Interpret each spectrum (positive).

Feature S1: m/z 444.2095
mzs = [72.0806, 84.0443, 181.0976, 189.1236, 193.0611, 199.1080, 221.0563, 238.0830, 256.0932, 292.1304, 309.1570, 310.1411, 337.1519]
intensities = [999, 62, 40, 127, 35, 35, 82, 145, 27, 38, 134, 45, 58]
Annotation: By mass alone: 84.0443 C4H6NO+, 72.0806 C4H10N+. Observed at 124 s.

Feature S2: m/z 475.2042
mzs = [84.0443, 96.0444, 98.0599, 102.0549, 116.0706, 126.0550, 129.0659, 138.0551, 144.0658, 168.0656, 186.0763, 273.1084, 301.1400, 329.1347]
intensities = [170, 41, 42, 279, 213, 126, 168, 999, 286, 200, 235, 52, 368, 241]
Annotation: Composition C19H31N4O10+; not identified further. Likely class: Carboxylic acids and derivatives. Estimated probability 0.99. Observed at 125 s.
Peaks:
  329.1347 C14H21N2O7+
  301.1400 C13H21N2O6+
  273.1084 C11H17N2O6+
  186.0763 C8H12NO4+
  168.0656 C8H10NO3+
  144.0658 C6H10NO3+
  138.0551 C7H8NO2+
  129.0659 C5H9N2O2+
  126.0550 C6H8NO2+
  116.0706 C5H10NO2+
  102.0549 C4H8NO2+
  98.0599 C5H8NO+
  96.0444 C5H6NO+
  84.0443 C4H6NO+
Structure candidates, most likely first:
  (NAM)-Aq, CC(=O)NC1C(O)OC(CO)C(O)C1OC(C)C(=O)NC(C)C(=O)NC(CCC(=O)O)C(N)=O as [M+H-H2O]+: 0.23
  CC(=O)NC1C2OCC(O2)C(O)C1OC(C)C(=O)NC(C)C(=O)NC(CCC(=O)O)C(N)=O as [M+H]+ (in silico): 0.08
  CC(=O)NC(C=O)C(OC(C)C(=O)NC(C)C(=O)NC(CCC(=O)O)C(N)=O)C(O)C(O)CO as [M+H-H2O]+: 0.03
  other: 0.66

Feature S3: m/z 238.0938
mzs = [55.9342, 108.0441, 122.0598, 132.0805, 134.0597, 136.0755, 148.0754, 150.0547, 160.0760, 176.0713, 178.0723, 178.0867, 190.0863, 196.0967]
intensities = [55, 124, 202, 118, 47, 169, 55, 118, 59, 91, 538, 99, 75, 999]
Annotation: Precursor loses C2H4O2 to 178.0723. By mass alone: 136.0755 C8H10NO+, 132.0805 C9H10N+, 122.0598 C7H8NO+, 108.0441 C6H6NO+. Observed at 125 s.

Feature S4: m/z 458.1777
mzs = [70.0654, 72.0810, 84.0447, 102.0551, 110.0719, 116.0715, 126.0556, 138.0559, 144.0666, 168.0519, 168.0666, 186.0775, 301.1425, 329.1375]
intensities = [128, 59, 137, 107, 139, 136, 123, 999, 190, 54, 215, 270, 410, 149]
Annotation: Tentative composition C19H28N3O10+. This ion alone may not settle the call. Observed at 125 s.

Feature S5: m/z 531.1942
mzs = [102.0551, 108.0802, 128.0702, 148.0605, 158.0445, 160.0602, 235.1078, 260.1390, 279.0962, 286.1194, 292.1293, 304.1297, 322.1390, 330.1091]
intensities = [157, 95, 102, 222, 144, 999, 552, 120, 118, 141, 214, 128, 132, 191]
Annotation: By mass alone: 160.0602 C6H10NO4+, 158.0445 C6H8NO4+, 148.0605 C5H10NO4+, 128.0702 C6H10NO2+, 108.0802 C7H10N+, 102.0551 C4H8NO2+. Observed at 127 s.

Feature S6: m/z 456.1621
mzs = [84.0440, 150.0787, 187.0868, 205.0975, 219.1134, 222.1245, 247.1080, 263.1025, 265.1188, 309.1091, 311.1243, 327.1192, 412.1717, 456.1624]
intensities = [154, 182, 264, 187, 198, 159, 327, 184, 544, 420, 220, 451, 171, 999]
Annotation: Precursor loses CO2 to 412.1717, C5H7NO3 to 327.1192. By mass alone: 84.0440 C4H6NO+. Observed at 127 s.

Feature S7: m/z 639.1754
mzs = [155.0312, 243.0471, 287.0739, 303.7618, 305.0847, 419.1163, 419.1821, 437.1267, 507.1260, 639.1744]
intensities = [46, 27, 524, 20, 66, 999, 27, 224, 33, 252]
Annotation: C23H36NaO19+; most likely C23H36O19 as [M+Na]+. No structure assigned. Likely class: Organooxygen compounds. Estimated probability 0.83. Observed at 127 s.
Peaks:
  639.1744 precursor
  305.0847 C10H18NaO9+
  287.0739 C10H16NaO8+
  155.0312 C5H8NaO4+

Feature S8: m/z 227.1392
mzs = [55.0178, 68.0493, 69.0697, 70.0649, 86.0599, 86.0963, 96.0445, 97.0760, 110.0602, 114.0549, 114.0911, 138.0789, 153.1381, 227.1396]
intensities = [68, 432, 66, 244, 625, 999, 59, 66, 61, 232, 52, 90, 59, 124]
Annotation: Tentatively cyclo(L-Leu-L-4-Hyp), CC(C)CC1NC(=O)C2CC(O)CN2C1=O or a related isomer (C11H18N2O3, [M+H]+). Likely class: Carboxylic acids and derivatives. Estimated probability 0.69. Observed at 128 s.
Peaks:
  227.1396 precursor
  153.1381 C9H17N2+ loss of C2H2O3
  114.0911 C6H12NO+
  114.0549 C5H8NO2+
  110.0602 C6H8NO+
  97.0760 C5H9N2+
  96.0445 C5H6NO+
  86.0963 C5H12N+
  86.0599 C4H8NO+
  70.0649 C4H8N+
  69.0697 C5H9+
  68.0493 C4H6N+
  55.0178 C3H3O+
Structure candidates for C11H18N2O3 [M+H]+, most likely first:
  cyclo(L-Leu-L-4-Hyp), CC(C)CC1NC(=O)C2CC(O)CN2C1=O: 0.41
  CC(C)CC1NC(=O)C2C(O)CCN2C1=O: 0.26
  CCC(C)C1NC(=O)C2C(O)CCN2C1=O: 0.05
  CCC(C)C1NC(=O)C2CCC(O)N2C1=O: 0.04
  CC(C)CC1N=C(O)C2CCC(O)N2C1=O: 0.03
  other: 0.21

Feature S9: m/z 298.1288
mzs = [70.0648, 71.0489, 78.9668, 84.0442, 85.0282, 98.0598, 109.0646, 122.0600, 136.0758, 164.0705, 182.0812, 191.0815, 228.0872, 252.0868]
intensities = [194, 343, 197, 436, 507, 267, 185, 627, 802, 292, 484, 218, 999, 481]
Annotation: C14H20NO6+; most likely C14H19NO6 as [M+H]+. No structure assigned. Likely class: Carboxylic acids and derivatives. Estimated probability 0.82. Observed at 128 s.
Peaks:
  252.0868 C12H14NO5+ loss of C2H6O
  228.0872 C10H14NO5+ loss of C4H6O
  182.0812 C9H12NO3+
  164.0705 C9H10NO2+
  136.0758 C8H10NO+
  122.0600 C7H8NO+
  109.0646 C7H9O+
  98.0598 C5H8NO+
  85.0282 C4H5O2+
  84.0442 C4H6NO+
  71.0489 C4H7O+
  70.0648 C4H8N+

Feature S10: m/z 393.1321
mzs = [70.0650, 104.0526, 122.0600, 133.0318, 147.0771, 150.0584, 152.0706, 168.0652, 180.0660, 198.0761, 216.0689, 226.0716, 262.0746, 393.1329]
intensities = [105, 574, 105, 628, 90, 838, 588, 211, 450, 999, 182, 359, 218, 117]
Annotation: Formula candidates: C15H25N2O8S+ (score 0.15, explains 85%). By mass alone: 168.0652 C8H10NO3+, 152.0706 C8H10NO2+, 122.0600 C7H8NO+, 70.0650 C4H8N+. Observed at 130 s.

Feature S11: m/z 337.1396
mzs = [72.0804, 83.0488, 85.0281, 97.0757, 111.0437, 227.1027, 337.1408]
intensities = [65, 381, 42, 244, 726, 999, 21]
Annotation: Tentative composition C16H21N2O6+. Estimated probability 0.53. Observed at 130 s.
Peaks:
  337.1408 precursor
  227.1027 C10H15N2O4+
  111.0437 C6H7O2+
  97.0757 C5H9N2+
  85.0281 C4H5O2+
  83.0488 C5H7O+
  72.0804 C4H10N+

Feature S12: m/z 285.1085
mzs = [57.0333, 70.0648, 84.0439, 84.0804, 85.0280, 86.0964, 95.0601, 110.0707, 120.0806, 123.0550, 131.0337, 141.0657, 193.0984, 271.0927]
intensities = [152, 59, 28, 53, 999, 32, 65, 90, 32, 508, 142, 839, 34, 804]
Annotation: Formula candidates: C12H17N2O6+ (score 0.88, explains 84%). If right, neutral C12H16N2O6, [M+H]+. If C12H17N2O6+: fragment formulas: 271.0927 C11H15N2O6+, 141.0657 C6H9N2O2+, 131.0337 C5H7O4+, 123.0550 C6H7N2O+, 95.0601 C5H7N2+, 85.0280 C4H5O2+, 84.0804 C5H10N+, 70.0648 C4H8N+, 57.0333 C3H5O+. Precursor loses C6H10O5 to 123.0550. Observed at 131 s.

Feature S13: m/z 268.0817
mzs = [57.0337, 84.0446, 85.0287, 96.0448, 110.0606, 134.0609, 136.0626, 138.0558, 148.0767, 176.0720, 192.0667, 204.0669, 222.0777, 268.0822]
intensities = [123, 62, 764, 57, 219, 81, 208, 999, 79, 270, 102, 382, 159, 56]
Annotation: Composition C12H14NO6+; not identified further. This ion alone may not settle the call. Observed at 132 s.

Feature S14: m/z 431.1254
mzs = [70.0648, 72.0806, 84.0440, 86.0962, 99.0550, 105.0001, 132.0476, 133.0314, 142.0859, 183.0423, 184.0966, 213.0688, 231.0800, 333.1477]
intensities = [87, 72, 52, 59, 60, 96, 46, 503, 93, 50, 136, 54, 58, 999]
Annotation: Precursor loses H3PO4 to 333.1477. By mass alone: 142.0859 C7H12NO2+, 99.0550 C4H7N2O+, 86.0962 C5H12N+, 84.0440 C4H6NO+, 72.0806 C4H10N+, 70.0648 C4H8N+. Observed at 133 s.

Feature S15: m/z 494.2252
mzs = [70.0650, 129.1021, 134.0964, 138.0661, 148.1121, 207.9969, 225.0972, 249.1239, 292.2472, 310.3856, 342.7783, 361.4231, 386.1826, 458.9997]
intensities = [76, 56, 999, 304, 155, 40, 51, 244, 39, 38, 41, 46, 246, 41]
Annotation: By mass alone: 148.1121 C10H14N+, 138.0661 C6H8N3O+, 134.0964 C9H12N+, 129.1021 C6H13N2O+, 70.0650 C4H8N+. Observed at 134 s.

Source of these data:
Species: Amycolatopsis japonicum
MS platform: Orbitrap ID-X
Preparation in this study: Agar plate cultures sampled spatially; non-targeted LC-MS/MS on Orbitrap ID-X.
Setting: agar plate
Dataset: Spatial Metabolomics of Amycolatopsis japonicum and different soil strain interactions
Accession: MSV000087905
